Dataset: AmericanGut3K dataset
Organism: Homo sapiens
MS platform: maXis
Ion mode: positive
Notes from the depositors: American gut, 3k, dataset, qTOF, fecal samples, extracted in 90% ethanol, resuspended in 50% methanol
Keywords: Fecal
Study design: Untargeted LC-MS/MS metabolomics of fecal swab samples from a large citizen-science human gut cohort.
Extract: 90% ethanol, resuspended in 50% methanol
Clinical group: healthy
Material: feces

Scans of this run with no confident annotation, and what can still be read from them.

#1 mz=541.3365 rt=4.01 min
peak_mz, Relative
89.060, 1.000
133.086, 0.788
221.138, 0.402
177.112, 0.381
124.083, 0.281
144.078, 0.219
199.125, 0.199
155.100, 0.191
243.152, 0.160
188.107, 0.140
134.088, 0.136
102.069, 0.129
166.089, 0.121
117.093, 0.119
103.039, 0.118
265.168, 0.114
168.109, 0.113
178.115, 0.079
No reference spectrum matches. No confident formula. Fragments with one fitting formula: 103.039 C4H7O3+, 89.060 C4H9O2+.

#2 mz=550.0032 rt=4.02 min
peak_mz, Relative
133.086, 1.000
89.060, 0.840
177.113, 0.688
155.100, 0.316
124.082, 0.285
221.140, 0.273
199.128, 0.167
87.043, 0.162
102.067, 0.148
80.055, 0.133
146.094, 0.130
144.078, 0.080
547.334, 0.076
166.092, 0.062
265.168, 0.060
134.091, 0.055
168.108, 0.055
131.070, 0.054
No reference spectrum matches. No confident formula. Fragments with one fitting formula: 89.060 C4H9O2+, 87.043 C4H7O2+.

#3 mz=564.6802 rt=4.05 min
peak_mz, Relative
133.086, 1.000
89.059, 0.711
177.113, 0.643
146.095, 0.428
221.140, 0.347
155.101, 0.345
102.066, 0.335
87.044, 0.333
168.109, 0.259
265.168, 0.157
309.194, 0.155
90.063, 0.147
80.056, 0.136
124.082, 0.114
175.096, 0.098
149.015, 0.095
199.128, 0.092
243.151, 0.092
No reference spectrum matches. No confident formula. Fragments with one fitting formula: 89.059 C4H9O2+, 87.044 C4H7O2+.

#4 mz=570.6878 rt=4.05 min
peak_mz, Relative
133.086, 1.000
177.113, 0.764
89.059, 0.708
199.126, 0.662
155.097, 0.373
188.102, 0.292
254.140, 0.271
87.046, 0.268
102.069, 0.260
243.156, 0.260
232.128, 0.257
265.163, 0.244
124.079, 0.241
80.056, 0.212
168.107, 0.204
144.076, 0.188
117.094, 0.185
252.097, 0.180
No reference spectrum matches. No confident formula. Fragments with one fitting formula: 144.076 C5H10N3O2+, 89.059 C4H9O2+.

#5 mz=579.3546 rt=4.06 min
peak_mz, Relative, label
133.087, 1.000, 
89.060, 0.853, 
177.112, 0.831, 
221.140, 0.479, 
155.097, 0.365, 
102.067, 0.329, 
124.080, 0.267, 
80.054, 0.245, 
199.126, 0.242, 
188.108, 0.195, 
243.150, 0.187, 
87.043, 0.147, C4H7O2+
146.098, 0.136, 
265.167, 0.127, 
309.189, 0.122, C14H29O7+
327.210, 0.095, 
576.636, 0.093, 
175.103, 0.090, 
Best ion formula, uncertain: C32H51O9+. This scan alone may not settle the call. Confidence 0.78.

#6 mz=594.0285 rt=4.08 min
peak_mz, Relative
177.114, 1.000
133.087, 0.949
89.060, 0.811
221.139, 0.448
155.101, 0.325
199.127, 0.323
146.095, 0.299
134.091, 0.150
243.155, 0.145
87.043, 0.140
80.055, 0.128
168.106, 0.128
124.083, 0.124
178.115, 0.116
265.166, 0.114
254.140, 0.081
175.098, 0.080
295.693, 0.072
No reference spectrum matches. No confident formula. Fragments with one fitting formula: 146.095 C10H12N+, 89.060 C4H9O2+, 87.043 C4H7O2+.

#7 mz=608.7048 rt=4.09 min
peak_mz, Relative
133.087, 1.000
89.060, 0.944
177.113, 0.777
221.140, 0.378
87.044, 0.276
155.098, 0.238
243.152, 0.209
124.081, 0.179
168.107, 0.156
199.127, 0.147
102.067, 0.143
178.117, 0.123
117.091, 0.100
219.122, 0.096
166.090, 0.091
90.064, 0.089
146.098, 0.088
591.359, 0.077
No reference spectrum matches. No confident formula. Fragments with one fitting formula: 89.060 C4H9O2+, 87.044 C4H7O2+.

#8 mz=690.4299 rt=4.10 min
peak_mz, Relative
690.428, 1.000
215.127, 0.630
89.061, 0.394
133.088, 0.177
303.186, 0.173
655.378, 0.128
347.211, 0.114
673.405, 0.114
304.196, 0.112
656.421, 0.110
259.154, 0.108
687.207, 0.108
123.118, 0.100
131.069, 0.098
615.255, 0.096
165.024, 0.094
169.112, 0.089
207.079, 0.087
Best ion formula, uncertain: C31H64NO15+. This scan alone may not settle the call.

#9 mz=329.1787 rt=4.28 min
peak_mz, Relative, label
185.026, 1.000, C8H9O3S+
213.057, 0.425, C10H13O3S+
171.012, 0.415, 
199.042, 0.283, C9H11O3S+
227.073, 0.152, C11H15O3S+
269.122, 0.127, 
312.232, 0.125, 
186.033, 0.105, C8H10O3S+•
115.057, 0.101, C6H11S+
133.089, 0.101, 
209.064, 0.101, 
173.130, 0.099, 
250.246, 0.088, 
132.092, 0.084, 
168.025, 0.084, 
264.923, 0.080, 
309.150, 0.078, 
200.037, 0.074, 
Best ion formula, uncertain: C17H29O4S+. Confidence 0.58.

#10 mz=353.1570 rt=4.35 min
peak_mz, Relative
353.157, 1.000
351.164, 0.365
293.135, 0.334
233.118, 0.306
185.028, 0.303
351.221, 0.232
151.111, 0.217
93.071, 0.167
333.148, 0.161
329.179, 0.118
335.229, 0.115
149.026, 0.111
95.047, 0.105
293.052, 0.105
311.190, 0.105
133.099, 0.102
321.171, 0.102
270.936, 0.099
Best ion formula, uncertain: C16H26NaO7+.

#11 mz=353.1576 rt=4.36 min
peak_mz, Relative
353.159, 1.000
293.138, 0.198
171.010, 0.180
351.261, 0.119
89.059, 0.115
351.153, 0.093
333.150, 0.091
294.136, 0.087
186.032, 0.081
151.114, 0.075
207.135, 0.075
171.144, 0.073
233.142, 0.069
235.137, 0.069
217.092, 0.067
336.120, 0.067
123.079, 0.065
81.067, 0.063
Best ion formula, uncertain: C16H26NaO7+. This scan alone may not settle the call.

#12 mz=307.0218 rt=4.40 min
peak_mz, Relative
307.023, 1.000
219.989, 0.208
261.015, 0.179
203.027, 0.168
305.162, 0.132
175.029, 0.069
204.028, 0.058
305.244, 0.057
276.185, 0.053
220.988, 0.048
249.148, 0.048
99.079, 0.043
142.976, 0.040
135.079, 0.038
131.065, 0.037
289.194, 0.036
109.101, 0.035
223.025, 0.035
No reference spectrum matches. No confident formula. Mass differences fit CH2O2 to 261.015.

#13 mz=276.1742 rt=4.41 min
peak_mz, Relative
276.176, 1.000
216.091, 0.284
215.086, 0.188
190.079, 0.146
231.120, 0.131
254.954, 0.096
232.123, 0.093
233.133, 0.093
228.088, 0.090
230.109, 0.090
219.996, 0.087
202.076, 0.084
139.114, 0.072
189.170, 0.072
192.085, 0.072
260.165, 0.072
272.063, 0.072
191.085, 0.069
C20H22N+; most likely C20H21N as [M+H]+. No structure assigned.

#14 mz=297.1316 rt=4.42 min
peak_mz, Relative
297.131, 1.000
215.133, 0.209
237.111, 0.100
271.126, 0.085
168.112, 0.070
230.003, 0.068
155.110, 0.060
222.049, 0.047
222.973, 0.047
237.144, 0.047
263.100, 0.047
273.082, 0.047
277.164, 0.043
Best ion formula, uncertain: C13H22NaO6+. This scan alone may not settle the call.

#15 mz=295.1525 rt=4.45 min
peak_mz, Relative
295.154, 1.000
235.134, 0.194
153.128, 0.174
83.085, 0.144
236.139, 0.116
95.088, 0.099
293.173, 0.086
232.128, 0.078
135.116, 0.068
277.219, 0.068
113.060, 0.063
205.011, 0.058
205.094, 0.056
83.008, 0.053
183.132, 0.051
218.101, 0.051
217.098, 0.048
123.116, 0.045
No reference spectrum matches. No confident formula. Fragments with one fitting formula: 135.116 C10H15+, 123.116 C9H15+, 83.085 C6H11+.

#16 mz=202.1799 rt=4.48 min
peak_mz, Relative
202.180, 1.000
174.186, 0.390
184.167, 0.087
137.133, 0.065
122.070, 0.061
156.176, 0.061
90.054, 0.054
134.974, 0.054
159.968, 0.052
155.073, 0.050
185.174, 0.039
The ion is C11H24NO2+. This scan alone may not settle the call.

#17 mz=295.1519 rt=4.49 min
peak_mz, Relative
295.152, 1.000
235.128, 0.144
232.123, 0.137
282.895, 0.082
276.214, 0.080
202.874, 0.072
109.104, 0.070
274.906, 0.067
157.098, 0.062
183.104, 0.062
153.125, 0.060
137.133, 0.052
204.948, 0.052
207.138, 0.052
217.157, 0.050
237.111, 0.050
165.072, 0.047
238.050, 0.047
Best ion formula, uncertain: C14H24NaO5+. This scan alone may not settle the call.

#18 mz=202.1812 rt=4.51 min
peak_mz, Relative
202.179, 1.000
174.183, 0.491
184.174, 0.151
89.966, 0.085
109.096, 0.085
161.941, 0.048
The ion is C11H24NO2+. This scan alone may not settle the call.

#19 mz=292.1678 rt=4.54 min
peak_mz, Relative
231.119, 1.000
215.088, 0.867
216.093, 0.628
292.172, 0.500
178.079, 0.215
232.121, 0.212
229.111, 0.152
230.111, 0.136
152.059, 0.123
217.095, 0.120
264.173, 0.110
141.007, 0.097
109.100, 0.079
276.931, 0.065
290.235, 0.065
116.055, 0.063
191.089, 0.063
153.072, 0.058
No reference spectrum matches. No confident formula. Mass differences fit CO to 264.173. Fragments with one fitting formula: 109.100 C8H13+.

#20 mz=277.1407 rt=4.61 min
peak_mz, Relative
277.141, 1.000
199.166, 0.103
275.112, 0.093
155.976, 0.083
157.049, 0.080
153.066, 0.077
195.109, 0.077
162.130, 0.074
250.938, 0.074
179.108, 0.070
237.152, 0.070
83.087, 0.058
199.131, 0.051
The ion is C14H22NaO4+. This ion alone may not settle the call.

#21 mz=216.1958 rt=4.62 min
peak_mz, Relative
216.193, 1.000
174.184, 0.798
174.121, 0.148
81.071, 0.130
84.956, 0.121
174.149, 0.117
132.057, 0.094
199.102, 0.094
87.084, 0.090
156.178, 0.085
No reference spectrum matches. Ranked ion formulas (unconfirmed): C12H26NO2+ 0.41. Mass differences fit C2H2O to 174.184, C3H6 to 174.149. Fragments with one fitting formula: 174.184 C10H24NO+, 174.149 C9H20NO2+.

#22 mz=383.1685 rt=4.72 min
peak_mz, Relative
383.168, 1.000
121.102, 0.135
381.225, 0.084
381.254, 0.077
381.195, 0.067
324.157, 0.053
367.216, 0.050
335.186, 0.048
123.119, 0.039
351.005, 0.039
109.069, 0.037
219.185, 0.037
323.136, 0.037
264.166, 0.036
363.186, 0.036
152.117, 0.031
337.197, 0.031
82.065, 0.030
Best ion formula, uncertain: C17H28NaO8+. This scan alone may not settle the call.

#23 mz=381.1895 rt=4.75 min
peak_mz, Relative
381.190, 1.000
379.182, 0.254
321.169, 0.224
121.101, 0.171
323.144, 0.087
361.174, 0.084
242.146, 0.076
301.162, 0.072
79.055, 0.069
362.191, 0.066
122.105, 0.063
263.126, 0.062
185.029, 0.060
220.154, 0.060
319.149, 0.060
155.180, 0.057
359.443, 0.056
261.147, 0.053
Best ion formula, uncertain: C18H30NaO7+. This scan alone may not settle the call.

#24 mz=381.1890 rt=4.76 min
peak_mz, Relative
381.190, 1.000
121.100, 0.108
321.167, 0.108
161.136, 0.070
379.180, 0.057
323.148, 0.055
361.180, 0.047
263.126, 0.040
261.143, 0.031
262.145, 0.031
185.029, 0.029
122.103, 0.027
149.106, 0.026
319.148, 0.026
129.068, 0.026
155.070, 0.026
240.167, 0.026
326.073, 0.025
Best ion formula, uncertain: C18H30NaO7+. This scan alone may not settle the call.

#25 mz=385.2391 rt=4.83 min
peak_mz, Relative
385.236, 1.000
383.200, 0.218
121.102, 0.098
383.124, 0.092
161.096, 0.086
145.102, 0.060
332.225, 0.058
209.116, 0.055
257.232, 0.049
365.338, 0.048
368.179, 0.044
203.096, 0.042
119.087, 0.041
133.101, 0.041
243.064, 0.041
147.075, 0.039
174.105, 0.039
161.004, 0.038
The ion is C24H33O4+. This scan alone may not settle the call.
